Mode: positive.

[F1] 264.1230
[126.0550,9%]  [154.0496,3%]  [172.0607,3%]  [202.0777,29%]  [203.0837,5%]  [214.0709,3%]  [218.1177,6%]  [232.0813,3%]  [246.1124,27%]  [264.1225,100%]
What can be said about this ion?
The ion is C14H18NO4+. Estimated probability 0.99. Eluted at 2.1 min.
Annotated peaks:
- 126.0550: C6H8NO2+
- 154.0496: C7H8NO3+
- 172.0607: C7H10NO4+ (C7H8 lost)
- 218.1177: C13H16NO2+ (CH2O2 lost)
- 246.1124: C14H16NO3+ (H2O lost)
- 264.1225: C14H18NO4+ precursor

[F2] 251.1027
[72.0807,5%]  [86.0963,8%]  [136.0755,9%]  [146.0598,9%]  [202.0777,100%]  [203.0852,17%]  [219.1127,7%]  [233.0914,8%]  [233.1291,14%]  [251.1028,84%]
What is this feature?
The ion is C12H15N2O4+. A better scan would help confirm this. Eluted at 2.1 min.

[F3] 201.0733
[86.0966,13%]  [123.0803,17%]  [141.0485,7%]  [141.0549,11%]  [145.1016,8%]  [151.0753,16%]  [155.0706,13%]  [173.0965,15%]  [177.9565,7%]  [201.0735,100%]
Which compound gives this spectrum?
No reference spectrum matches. Formula: undetermined. Eluted at 2.2 min.

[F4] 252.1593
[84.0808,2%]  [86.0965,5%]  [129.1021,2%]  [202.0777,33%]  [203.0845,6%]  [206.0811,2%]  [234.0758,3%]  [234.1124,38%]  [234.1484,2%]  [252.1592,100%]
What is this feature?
The ion is C14H22NO3+. Another ion of the same compound would help confirm this. Eluted at 2.0 min.

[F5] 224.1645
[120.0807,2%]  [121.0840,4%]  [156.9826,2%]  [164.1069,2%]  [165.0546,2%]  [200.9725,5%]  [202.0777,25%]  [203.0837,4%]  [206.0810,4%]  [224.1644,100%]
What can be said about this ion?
Tentative composition C13H22NO2+. This spectrum alone may not be enough to confirm it. Eluted at 2.1 min.

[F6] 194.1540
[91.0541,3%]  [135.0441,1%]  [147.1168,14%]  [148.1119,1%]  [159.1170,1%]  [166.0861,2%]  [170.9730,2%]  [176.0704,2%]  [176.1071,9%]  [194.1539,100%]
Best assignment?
Ion C12H20NO+, likely [M+H]+ of C12H19NO; structure open. Estimated probability 0.88. Eluted at 2.1 min.
Annotated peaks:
- 91.0541: C7H7+
- 147.1168: C11H15+ (CH5NO lost)
- 148.1119: C10H14N+ (C2H6O lost)
- 159.1170: C12H15+ (H2O + NH3 lost)
- 194.1539: C12H20NO+ precursor

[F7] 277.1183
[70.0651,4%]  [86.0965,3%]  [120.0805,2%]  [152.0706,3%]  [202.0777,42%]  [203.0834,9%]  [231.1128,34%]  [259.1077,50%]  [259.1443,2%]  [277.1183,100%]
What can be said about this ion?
Tentative composition C14H17N2O4+. Estimated probability 0.50. Eluted at 2.2 min.
Annotated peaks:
- 70.0651: C4H8N+
- 86.0965: C5H12N+
- 120.0805: C8H10N+
- 152.0706: C8H10NO2+
- 231.1128: C13H15N2O2+ (CH2O2 lost)
- 259.1077: C14H15N2O3+ (H2O lost)
- 277.1183: C14H17N2O4+ precursor

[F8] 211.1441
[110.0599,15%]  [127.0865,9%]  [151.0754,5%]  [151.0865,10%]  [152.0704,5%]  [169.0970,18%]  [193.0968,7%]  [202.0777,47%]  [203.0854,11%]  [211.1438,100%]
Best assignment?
Ion C11H19N2O2+, likely [M+H]+ of C11H18N2O2; structure open. Eluted at 2.1 min.

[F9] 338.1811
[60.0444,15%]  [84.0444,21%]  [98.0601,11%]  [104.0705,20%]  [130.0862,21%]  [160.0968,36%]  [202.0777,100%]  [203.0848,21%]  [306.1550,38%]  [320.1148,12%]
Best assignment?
Tentative composition C14H28NO8+. This spectrum alone may not be enough to confirm it. Estimated probability 0.66. Eluted at 2.1 min.
Annotated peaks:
- 60.0444: C2H6NO+
- 84.0444: C4H6NO+
- 98.0601: C5H8NO+
- 104.0705: C4H10NO2+
- 130.0862: C6H12NO2+
- 160.0968: C7H14NO3+
- 306.1550: C13H24NO7+ (CH4O lost)

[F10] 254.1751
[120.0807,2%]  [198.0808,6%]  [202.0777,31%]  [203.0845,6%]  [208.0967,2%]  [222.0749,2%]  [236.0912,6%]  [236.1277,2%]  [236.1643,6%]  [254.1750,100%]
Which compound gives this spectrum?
Tentative composition C14H24NO3+. This spectrum alone may not be enough to confirm it. Eluted at 2.2 min.

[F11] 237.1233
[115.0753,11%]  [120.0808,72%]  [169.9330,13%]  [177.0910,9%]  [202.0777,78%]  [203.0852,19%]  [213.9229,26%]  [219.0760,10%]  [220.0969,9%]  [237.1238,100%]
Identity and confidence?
Tentative composition C12H17N2O3+. Eluted at 2.1 min.

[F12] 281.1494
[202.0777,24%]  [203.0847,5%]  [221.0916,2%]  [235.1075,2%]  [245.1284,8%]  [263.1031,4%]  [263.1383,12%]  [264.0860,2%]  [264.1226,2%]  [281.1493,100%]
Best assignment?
Tentative composition C14H21N2O4+. A better scan would help confirm this. Eluted at 2.1 min.

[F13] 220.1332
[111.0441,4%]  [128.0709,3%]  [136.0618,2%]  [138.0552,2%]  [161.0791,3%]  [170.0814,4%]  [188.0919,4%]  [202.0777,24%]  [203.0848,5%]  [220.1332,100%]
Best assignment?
The ion is C13H18NO2+. A better scan would help confirm this. Eluted at 2.1 min.

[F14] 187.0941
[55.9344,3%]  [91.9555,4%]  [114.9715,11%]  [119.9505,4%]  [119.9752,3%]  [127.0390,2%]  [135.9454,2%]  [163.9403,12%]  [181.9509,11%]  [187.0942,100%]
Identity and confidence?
Reads as inorganic or metal-containing ion. Estimated probability 0.80. Eluted at 2.1 min.

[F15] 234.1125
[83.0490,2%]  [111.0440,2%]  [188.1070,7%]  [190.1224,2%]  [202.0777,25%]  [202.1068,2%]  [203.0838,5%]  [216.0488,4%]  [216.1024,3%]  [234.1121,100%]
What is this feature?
Tentative composition C13H16NO3+. Eluted at 2.1 min.

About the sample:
Listed for the study as a whole: Synechococcus, environmental samples
Instrument: Orbitrap Exploris 480
Study design: An interlaboratory ring trial of LC-MS/MS on dissolved organic matter (DOM) from seawater mixed with a Synechococcus algal extract at defined proportions. The design compares sample mixes of marine DOM and algal extract, with blanks and QC mixes, to test reproducibility across laboratories.
Method: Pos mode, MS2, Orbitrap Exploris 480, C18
Material: marine DOM extract only
Dataset: DOM Interlab Ring Trial LCMS - Lab 26
MassIVE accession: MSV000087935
